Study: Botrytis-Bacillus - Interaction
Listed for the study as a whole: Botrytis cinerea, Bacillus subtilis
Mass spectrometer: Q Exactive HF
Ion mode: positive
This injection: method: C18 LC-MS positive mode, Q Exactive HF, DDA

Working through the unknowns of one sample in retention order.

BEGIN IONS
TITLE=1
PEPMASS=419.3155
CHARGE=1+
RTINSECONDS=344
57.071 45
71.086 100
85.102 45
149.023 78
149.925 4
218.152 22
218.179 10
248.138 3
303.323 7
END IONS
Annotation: C26H43O4+; most likely C26H42O4 as [M+H]+. No structure assigned. Likely class: Benzene and substituted derivatives. (p = 0.96).
Annotated peaks: 57.071 C4H9+ | 71.086 C5H11+ | 85.102 C6H13+ | 149.023 C8H5O3+
Ranked candidates for C26H42O4 [M+H]+: Diisononyl phthalate, CC(C)CCCCCCOC(=O)c1ccccc1C(=O)OCCCCCCC(C)C (30%) | Bis(3,5,5-trimethylhexyl) phthalate, CC(CCOC(=O)c1ccccc1C(=O)OCCC(C)CC(C)(C)C)CC(C)(C)C (5%) | bis(2,4-dimethylheptyl) benzene-1,2-dicarboxylate, CCCC(C)CC(C)COC(=O)c1ccccc1C(=O)OCC(C)CC(C)CCC (3%) | something else (62%)

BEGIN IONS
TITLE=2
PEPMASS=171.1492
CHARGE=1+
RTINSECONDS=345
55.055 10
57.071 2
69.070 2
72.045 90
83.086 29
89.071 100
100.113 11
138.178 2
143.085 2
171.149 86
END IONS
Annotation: C9H19N2O+; most likely C9H18N2O as [M+H]+. No structure assigned. (p = 0.89).
Annotated peaks: 55.055 C4H7+ (C5H12N2O lost) | 72.045 C3H6NO+ (C6H13N lost) | 83.086 C6H11+ (C3H8N2O lost) | 89.071 C3H9N2O+ (C6H10 lost) | 100.113 C6H14N+ (C3H5NO lost) | 171.149 C9H19N2O+ precursor
Ranked candidates for C9H18N2O [M+H]+: 3-Cyclohexyl-1,1-dimethylurea, CN(C)C(=O)NC1CCCCC1 (28%) | something else (72%)

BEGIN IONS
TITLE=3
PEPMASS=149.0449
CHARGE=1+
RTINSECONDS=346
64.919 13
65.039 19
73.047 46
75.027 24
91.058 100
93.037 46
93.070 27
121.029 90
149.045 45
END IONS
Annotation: No annotation.

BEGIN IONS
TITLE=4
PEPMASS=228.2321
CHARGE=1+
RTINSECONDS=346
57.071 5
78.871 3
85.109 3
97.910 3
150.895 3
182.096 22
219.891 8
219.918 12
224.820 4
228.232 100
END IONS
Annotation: Tentative composition C14H30NO+. A better scan would help confirm this.

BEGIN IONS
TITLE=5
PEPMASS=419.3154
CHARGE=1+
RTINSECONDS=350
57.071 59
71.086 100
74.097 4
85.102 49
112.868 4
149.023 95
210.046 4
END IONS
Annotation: C26H43O4+; most likely C26H42O4 as [M+H]+. No structure assigned. Likely class: Benzene and substituted derivatives. (p = 0.98).
Annotated peaks: 57.071 C4H9+ | 71.086 C5H11+ | 85.102 C6H13+ | 149.023 C8H5O3+
Ranked candidates for C26H42O4 [M+H]+: Diisononyl phthalate, CC(C)CCCCCCOC(=O)c1ccccc1C(=O)OCCCCCCC(C)C (30%) | Bis(3,5,5-trimethylhexyl) phthalate, CC(CCOC(=O)c1ccccc1C(=O)OCCC(C)CC(C)(C)C)CC(C)(C)C (5%) | bis(2,4-dimethylheptyl) benzene-1,2-dicarboxylate, CCCC(C)CC(C)COC(=O)c1ccccc1C(=O)OCC(C)CC(C)CCC (3%) | something else (62%)

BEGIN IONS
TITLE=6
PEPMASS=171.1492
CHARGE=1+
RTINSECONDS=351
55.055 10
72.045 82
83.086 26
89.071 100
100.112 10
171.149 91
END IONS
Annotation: C9H19N2O+; most likely C9H18N2O as [M+H]+. No structure assigned. (p = 0.90).
Annotated peaks: 55.055 C4H7+ (C5H12N2O lost) | 72.045 C3H6NO+ (C6H13N lost) | 83.086 C6H11+ (C3H8N2O lost) | 89.071 C3H9N2O+ (C6H10 lost) | 100.112 C6H14N+ (C3H5NO lost) | 171.149 C9H19N2O+ precursor
Ranked candidates for C9H18N2O [M+H]+: 3-Cyclohexyl-1,1-dimethylurea, CN(C)C(=O)NC1CCCCC1 (28%) | something else (72%)

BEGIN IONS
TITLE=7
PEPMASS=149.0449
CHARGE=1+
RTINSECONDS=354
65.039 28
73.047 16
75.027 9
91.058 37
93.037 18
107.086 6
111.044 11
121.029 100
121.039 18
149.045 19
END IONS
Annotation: Small ions: 121.039 C6H5N2O+, 111.044 C6H7O2+.

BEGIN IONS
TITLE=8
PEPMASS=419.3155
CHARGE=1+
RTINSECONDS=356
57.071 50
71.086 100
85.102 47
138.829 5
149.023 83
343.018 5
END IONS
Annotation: C26H43O4+; most likely C26H42O4 as [M+H]+. No structure assigned. Likely class: Benzene and substituted derivatives. (p = 0.98).
Annotated peaks: 57.071 C4H9+ | 71.086 C5H11+ | 85.102 C6H13+ | 149.023 C8H5O3+
Ranked candidates for C26H42O4 [M+H]+: Diisononyl phthalate, CC(C)CCCCCCOC(=O)c1ccccc1C(=O)OCCCCCCC(C)C (30%) | Bis(3,5,5-trimethylhexyl) phthalate, CC(CCOC(=O)c1ccccc1C(=O)OCCC(C)CC(C)(C)C)CC(C)(C)C (5%) | bis(2,4-dimethylheptyl) benzene-1,2-dicarboxylate, CCCC(C)CC(C)COC(=O)c1ccccc1C(=O)OCC(C)CC(C)CCC (3%) | something else (62%)

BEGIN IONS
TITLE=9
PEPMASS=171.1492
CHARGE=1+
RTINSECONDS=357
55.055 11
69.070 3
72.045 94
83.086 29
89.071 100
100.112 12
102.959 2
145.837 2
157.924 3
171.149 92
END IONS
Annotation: C9H19N2O+; most likely C9H18N2O as [M+H]+. No structure assigned. (p = 0.90).
Annotated peaks: 55.055 C4H7+ (C5H12N2O lost) | 72.045 C3H6NO+ (C6H13N lost) | 83.086 C6H11+ (C3H8N2O lost) | 89.071 C3H9N2O+ (C6H10 lost) | 100.112 C6H14N+ (C3H5NO lost) | 171.149 C9H19N2O+ precursor
Ranked candidates for C9H18N2O [M+H]+: 3-Cyclohexyl-1,1-dimethylurea, CN(C)C(=O)NC1CCCCC1 (28%) | something else (72%)

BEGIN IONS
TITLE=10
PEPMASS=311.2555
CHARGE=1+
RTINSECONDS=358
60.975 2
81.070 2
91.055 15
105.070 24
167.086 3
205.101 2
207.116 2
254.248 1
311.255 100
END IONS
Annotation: Composition C17H36NaO3+; not identified further. This ion alone may not settle the call.

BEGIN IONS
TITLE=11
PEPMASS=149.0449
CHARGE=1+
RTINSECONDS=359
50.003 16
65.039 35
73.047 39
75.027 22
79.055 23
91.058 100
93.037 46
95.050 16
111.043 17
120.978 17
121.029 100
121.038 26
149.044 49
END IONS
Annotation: Small ions: 95.050 C6H7O+, 79.055 C6H7+.

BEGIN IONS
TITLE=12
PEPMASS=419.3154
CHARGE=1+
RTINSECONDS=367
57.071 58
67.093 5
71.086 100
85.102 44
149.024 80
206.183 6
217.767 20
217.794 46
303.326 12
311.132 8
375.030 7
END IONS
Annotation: C26H43O4+; most likely C26H42O4 as [M+H]+. No structure assigned. (p = 0.94).
Annotated peaks: 57.071 C4H9+ | 71.086 C5H11+ | 85.102 C6H13+ | 149.024 C8H5O3+
Ranked candidates for C26H42O4 [M+H]+: Diisononyl phthalate, CC(C)CCCCCCOC(=O)c1ccccc1C(=O)OCCCCCCC(C)C (30%) | Bis(3,5,5-trimethylhexyl) phthalate, CC(CCOC(=O)c1ccccc1C(=O)OCCC(C)CC(C)(C)C)CC(C)(C)C (5%) | bis(2,4-dimethylheptyl) benzene-1,2-dicarboxylate, CCCC(C)CC(C)COC(=O)c1ccccc1C(=O)OCC(C)CC(C)CCC (3%) | something else (62%)

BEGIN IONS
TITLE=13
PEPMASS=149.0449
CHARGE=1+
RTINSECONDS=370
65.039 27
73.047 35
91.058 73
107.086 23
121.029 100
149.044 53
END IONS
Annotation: Unknown.

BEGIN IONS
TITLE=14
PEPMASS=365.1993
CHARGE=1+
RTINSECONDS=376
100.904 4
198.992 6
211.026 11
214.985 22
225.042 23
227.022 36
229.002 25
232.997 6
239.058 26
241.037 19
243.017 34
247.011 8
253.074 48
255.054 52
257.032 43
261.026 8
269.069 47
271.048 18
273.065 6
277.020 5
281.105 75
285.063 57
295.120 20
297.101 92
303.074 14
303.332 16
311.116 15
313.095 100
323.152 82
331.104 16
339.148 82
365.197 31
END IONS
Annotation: Likely iron adduct ion: FeC16H37O5+. (p = 0.78)

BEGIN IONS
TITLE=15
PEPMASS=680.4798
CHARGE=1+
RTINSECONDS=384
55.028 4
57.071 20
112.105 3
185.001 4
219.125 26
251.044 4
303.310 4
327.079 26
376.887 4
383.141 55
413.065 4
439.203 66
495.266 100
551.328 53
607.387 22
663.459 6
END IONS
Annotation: [M+NH4]+ of C42H63O4P, probably Tris(2,4-di-tert-butylphenyl)phosphate, CC(C)(C)c1ccc(OP(=O)(Oc2ccc(C(C)(C)C)cc2C(C)(C)C)Oc2ccc(C(C)(C)C)cc2C(C)(C)C)c(C(C)(C)C)c1. Likely class: Organic phosphoric acids and derivatives. (p = 0.82).
Annotated peaks: 57.071 C4H9+ (*C(C)(C)C) | 327.079 C18H16O4P+ | 383.141 C22H24O4P+ | 439.203 C26H32O4P+ | 495.266 C30H40O4P+ (C12H27N lost)
Ranked candidates for C42H63O4P [M+NH4]+: Tris(2,4-di-tert-butylphenyl)phosphate, CC(C)(C)c1ccc(OP(=O)(Oc2ccc(C(C)(C)C)cc2C(C)(C)C)Oc2ccc(C(C)(C)C)cc2C(C)(C)C)c(C(C)(C)C)c1 (82%) | something else (18%)
